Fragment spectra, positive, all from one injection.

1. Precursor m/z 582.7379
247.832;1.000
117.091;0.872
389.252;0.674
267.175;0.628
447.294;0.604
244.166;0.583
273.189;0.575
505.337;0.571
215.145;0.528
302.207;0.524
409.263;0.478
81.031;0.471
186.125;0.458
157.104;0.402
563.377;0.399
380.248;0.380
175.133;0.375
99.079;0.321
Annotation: By mass alone: 117.091 C6H13O2+. Retention 549 s.

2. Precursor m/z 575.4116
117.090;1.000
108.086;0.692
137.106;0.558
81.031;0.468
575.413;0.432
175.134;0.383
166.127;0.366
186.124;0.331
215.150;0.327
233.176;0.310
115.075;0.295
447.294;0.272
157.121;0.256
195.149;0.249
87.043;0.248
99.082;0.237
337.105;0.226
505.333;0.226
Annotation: By mass alone: 115.075 C6H11O2+. Retention 549 s.

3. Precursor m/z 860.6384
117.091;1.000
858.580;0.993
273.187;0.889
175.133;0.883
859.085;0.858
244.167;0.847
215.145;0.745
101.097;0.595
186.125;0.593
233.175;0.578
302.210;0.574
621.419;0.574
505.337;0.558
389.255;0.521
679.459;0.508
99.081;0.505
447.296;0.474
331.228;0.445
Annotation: By mass alone: 117.091 C6H13O2+, 101.097 C6H13O+, 99.081 C6H11O+. Retention 549 s.

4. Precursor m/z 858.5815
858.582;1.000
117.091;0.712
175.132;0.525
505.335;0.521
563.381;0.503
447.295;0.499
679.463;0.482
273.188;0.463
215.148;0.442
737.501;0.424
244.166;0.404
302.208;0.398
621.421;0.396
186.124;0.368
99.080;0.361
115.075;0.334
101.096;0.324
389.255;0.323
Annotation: By mass alone: 117.091 C6H13O2+, 115.075 C6H11O2+, 101.096 C6H13O+. Retention 550 s.

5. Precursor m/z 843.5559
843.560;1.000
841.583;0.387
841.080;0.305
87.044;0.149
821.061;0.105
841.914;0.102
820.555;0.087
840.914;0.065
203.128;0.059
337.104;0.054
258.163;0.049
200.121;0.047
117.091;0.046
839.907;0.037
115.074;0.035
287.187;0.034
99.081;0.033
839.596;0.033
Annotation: By mass alone: 117.091 C6H13O2+, 99.081 C6H11O+, 87.044 C4H7O2+. Retention 550 s.

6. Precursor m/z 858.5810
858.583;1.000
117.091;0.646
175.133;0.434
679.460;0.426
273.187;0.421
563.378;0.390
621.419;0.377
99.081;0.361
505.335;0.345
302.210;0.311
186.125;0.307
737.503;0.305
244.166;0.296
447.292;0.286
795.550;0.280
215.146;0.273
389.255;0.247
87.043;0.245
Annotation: By mass alone: 117.091 C6H13O2+, 99.081 C6H11O+. Retention 550 s.

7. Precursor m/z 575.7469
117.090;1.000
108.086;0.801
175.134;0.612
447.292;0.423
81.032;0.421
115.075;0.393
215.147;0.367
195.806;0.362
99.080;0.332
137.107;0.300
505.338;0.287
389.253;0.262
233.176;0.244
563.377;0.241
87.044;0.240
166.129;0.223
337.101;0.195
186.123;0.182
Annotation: By mass alone: 115.075 C6H11O2+, 99.080 C6H11O+, 87.044 C4H7O2+. Retention 551 s.

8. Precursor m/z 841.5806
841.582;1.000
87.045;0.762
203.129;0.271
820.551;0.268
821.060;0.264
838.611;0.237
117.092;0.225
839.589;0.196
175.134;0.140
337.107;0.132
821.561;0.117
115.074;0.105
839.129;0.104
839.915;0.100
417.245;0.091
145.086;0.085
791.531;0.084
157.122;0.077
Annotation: By mass alone: 157.122 C9H17O2+, 145.086 C7H13O3+, 87.045 C4H7O2+. Retention 551 s.

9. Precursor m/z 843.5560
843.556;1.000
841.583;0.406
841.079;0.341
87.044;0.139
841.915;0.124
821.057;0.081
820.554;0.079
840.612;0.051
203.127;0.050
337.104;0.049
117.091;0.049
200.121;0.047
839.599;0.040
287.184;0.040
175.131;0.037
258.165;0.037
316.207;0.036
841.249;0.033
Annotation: By mass alone: 87.044 C4H7O2+. Retention 552 s.

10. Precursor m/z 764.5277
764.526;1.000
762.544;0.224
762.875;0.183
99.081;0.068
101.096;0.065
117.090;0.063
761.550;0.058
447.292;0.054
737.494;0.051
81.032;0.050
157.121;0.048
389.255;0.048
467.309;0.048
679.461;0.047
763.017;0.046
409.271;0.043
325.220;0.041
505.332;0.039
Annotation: By mass alone: 101.096 C6H13O+, 99.081 C6H11O+. Retention 552 s.

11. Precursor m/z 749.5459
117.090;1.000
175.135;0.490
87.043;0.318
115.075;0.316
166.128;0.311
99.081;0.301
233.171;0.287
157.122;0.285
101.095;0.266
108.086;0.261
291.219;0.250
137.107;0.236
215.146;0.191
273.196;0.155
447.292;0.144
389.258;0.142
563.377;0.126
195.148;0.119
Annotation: By mass alone: 115.075 C6H11O2+, 99.081 C6H11O+. Retention 554 s.

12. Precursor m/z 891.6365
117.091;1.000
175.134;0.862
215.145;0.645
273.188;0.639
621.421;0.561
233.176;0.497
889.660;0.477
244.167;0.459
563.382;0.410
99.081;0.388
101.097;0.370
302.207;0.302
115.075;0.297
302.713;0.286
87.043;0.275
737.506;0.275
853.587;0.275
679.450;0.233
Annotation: By mass alone: 117.091 C6H13O2+, 115.075 C6H11O2+, 99.081 C6H11O+. Retention 555 s.

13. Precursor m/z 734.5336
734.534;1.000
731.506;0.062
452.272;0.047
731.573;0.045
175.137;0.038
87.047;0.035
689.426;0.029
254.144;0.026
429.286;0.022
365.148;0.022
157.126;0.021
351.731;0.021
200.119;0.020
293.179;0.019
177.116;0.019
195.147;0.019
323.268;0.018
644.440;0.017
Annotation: Ion formula probably C44H73NNaO6+. This ion alone may not settle the call. Retention 556 s.

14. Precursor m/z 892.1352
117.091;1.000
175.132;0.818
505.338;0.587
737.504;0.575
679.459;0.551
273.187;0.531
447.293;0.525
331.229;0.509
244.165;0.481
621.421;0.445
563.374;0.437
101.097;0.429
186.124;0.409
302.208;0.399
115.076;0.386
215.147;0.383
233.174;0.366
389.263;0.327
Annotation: By mass alone: 117.091 C6H13O2+, 115.076 C6H11O2+. Retention 557 s.

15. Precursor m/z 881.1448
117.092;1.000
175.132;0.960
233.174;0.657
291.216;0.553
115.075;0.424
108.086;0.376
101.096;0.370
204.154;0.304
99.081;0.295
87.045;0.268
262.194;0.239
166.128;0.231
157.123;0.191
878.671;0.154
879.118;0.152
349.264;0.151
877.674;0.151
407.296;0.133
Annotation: By mass alone: 157.123 C9H17O2+, 117.092 C6H13O2+. Retention 558 s.

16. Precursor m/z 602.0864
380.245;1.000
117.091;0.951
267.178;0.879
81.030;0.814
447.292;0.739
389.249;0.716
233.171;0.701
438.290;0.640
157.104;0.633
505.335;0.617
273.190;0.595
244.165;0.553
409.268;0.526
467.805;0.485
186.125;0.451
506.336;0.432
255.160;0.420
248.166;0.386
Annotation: By mass alone: 117.091 C6H13O2+. Retention 558 s.

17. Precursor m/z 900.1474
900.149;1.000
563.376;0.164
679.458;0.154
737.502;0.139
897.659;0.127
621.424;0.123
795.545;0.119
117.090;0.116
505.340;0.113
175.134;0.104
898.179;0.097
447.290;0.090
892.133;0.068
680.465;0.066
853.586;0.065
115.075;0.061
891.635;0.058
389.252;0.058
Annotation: By mass alone: 115.075 C6H11O2+. Retention 558 s.

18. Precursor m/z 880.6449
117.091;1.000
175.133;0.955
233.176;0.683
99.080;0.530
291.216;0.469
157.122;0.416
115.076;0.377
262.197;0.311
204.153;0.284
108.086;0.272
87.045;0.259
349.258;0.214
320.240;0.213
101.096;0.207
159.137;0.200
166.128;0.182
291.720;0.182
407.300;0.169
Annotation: By mass alone: 157.122 C9H17O2+, 115.076 C6H11O2+, 101.096 C6H13O+, 99.080 C6H11O+, 87.045 C4H7O2+. Retention 559 s.

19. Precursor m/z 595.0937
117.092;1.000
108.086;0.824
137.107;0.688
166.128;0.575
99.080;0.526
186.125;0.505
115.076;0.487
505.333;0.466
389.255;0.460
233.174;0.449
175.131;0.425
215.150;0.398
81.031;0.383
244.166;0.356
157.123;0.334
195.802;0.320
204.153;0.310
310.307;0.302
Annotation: By mass alone: 157.123 C9H17O2+, 137.107 C8H13N2+, 117.092 C6H13O2+, 99.080 C6H11O+. Retention 560 s.

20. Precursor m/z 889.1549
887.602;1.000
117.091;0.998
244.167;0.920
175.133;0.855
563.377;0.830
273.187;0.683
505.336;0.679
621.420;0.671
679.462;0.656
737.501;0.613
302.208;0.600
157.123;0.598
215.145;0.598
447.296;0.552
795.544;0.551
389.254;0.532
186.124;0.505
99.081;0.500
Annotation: By mass alone: 157.123 C9H17O2+, 117.091 C6H13O2+, 99.081 C6H11O+. Retention 560 s.

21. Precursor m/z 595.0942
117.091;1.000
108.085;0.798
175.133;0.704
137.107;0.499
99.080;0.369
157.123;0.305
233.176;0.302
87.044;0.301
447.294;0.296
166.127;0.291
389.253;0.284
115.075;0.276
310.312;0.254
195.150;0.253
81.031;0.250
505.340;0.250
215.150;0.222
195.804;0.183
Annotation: By mass alone: 137.107 C8H13N2+, 117.091 C6H13O2+, 115.075 C6H11O2+, 87.044 C4H7O2+. Retention 561 s.

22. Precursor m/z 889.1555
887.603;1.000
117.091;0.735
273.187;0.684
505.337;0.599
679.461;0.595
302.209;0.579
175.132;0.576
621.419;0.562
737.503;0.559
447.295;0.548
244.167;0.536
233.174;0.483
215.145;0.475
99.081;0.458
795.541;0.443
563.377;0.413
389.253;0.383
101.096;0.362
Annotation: By mass alone: 117.091 C6H13O2+, 101.096 C6H13O+, 99.081 C6H11O+. Retention 562 s.

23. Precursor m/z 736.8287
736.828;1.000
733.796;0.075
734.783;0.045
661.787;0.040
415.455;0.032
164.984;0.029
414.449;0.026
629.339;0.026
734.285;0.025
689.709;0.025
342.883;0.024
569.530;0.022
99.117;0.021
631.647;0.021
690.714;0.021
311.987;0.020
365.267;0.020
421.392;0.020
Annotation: By mass alone: 99.117 C7H15+. Retention 575 s.

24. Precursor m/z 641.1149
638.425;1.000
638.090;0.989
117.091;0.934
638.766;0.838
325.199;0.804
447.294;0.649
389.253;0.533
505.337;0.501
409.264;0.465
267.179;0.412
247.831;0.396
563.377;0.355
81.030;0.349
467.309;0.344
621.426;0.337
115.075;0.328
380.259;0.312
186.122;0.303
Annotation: Ion formula probably C30H25O16+. A better scan would help confirm this. Some main peaks are unassigned, so the spectrum may be mixed. Retention 582 s.

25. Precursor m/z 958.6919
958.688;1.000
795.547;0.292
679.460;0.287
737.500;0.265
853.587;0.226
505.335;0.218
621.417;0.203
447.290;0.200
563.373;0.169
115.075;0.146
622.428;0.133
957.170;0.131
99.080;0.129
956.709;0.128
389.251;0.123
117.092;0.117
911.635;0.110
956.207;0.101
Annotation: By mass alone: 115.075 C6H11O2+, 99.080 C6H11O+. Retention 582 s.

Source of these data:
Sample origin: Homo sapiens
Mass spectrometer: maXis
Material: feces
Study: Danone fermentation study
